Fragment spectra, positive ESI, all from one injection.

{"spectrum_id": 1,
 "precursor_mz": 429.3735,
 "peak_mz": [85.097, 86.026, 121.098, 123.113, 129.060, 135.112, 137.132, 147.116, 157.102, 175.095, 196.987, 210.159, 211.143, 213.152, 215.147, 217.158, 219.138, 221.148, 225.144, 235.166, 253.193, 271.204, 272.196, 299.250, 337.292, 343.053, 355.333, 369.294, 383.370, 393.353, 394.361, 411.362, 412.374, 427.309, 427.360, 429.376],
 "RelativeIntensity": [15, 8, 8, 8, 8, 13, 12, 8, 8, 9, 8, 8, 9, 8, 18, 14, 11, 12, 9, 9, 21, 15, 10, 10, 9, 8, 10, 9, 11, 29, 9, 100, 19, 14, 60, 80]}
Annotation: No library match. Formula candidates: C29H49O2+ (52% of fragment height). Assuming C29H49O2+: fragments: 411.362 C29H47O+, 393.353 C29H45+, 355.333 C26H43+, 271.204 C19H27O+, 235.166 C15H23O2+, 219.138 C14H19O2+, 217.158 C15H21O+, 157.102 C12H13+, 147.116 C11H15+, 137.132 C10H17+. Losses from the precursor: H2O to 411.362, 2 H2O to 393.353. Observed at 6.0 min.

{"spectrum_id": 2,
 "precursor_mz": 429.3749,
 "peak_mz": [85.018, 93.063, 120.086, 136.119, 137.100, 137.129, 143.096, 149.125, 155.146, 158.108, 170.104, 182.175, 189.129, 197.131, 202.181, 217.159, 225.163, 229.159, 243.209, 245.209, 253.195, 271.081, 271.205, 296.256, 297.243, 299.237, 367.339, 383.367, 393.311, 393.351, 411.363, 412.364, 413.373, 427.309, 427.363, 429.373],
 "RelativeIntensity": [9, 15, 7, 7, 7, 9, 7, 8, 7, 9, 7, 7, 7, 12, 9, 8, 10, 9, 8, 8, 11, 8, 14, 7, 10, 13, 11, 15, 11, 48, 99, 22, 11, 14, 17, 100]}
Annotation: Ion formula probably C29H49O2+. Estimated probability 0.81. Observed at 6.0 min.
Peak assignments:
  m/z 429.373 C29H49O2+ (precursor)
  m/z 411.363 C29H47O+ loss of H2O
  m/z 393.351 C29H45+ loss of 2 H2O
  m/z 383.367 C28H47+ loss of CH2O2
  m/z 299.237 C21H31O+ loss of C8H18O
  m/z 271.205 C19H27O+ loss of C10H22O
  m/z 243.209 C18H27+ loss of C11H22O2
  m/z 229.159 C16H21O+
  m/z 225.163 C17H21+
  m/z 217.159 C15H21O+
  m/z 197.131 C15H17+

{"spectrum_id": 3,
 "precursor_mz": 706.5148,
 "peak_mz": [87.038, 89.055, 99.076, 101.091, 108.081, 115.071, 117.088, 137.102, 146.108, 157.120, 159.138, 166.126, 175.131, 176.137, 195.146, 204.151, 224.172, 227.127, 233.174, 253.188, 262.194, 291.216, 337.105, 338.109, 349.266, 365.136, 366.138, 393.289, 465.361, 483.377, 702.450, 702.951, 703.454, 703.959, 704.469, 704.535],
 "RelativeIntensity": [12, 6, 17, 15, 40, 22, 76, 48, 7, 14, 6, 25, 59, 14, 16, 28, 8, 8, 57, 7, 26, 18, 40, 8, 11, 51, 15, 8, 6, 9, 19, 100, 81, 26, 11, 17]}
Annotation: Ion formula probably C41H73NO6P+. This ion alone may not settle the call. Some main peaks are unassigned, so the spectrum may be mixed. Observed at 5.9 min.

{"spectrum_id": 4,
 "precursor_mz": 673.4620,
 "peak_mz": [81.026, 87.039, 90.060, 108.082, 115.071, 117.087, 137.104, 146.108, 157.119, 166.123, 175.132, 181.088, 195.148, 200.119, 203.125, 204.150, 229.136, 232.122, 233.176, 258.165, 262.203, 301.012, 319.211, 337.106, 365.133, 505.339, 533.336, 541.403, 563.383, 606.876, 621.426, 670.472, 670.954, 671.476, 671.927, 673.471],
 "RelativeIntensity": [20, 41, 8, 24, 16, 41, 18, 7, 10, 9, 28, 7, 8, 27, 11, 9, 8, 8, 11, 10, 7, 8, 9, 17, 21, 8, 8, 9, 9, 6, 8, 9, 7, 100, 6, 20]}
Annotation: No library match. No formula scored well. Small ions: 166.123 C10H16NO+, 108.082 C7H10N+. Observed at 5.9 min.

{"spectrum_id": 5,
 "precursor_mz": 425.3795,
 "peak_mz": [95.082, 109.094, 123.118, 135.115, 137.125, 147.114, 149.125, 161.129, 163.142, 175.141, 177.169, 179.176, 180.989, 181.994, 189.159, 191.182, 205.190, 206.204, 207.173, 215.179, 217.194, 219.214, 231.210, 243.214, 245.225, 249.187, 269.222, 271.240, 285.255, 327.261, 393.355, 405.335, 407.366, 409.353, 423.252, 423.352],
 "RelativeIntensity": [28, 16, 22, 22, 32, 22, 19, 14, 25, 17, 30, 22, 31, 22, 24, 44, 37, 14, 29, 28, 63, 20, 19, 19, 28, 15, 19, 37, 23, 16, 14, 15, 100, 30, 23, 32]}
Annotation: Ion formula C30H49O+; adduct and structure open. Observed at 5.9 min.

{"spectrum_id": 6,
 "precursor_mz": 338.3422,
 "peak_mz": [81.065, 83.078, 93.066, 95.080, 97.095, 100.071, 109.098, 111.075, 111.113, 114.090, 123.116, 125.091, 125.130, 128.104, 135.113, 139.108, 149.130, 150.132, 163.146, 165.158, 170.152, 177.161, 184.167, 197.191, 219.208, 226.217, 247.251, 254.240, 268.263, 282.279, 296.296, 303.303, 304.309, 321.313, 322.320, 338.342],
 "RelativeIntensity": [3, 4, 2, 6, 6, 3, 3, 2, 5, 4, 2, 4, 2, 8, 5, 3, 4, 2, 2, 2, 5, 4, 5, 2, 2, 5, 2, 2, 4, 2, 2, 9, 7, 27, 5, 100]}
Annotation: A weak lead: FA 22:1 amide, C22H43NO, [M+H]+. Estimated probability 0.58. Observed at 5.9 min.
Peak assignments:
  m/z 338.342 C22H44NO+ (precursor)
  m/z 321.313 C22H41O+ loss of NH3
  m/z 303.303 C22H39+ loss of H2O + NH3
  m/z 296.296 C19H38NO+ loss of C3H6
  m/z 282.279 C18H36NO+ loss of C4H8
  m/z 268.263 C17H34NO+ loss of C5H10
  m/z 226.217 C14H28NO+ loss of C8H16
  m/z 197.191 C13H25O+ loss of C9H19N
  m/z 184.167 C11H22NO+ loss of C11H22
  m/z 170.152 C10H20NO+ loss of C12H24
  m/z 163.146 C12H19+ loss of C10H25NO
  m/z 125.130 C9H17+
  m/z 123.116 C9H15+
  m/z 114.090 C6H12NO+

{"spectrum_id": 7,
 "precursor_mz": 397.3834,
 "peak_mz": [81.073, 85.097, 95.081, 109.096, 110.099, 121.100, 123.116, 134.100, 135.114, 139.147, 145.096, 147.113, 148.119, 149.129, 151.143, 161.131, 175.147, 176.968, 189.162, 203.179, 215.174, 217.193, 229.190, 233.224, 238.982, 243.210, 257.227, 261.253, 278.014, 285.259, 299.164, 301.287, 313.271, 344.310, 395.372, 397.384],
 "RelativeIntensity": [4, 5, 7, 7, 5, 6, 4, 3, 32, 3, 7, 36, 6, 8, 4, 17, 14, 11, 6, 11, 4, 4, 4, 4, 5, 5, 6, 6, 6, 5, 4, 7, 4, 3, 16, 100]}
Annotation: Ion formula probably C29H49+. Observed at 6.0 min.

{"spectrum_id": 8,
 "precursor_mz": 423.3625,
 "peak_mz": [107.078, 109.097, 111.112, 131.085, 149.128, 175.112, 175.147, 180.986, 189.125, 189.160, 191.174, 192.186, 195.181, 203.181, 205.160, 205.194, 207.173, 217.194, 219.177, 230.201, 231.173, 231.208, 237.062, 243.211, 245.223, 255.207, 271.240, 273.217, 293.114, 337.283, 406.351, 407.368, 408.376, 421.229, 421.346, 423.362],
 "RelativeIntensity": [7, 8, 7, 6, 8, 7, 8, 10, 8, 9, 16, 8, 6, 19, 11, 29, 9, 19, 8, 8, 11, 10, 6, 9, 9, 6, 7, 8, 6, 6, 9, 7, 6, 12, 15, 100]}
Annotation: Ion formula probably C30H47O+. Observed at 5.9 min.

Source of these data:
Species: Homo sapiens
Acquired on: maXis
Sample metadata: clinical group: healthy; material: skin
Data set: DrugMetabolism
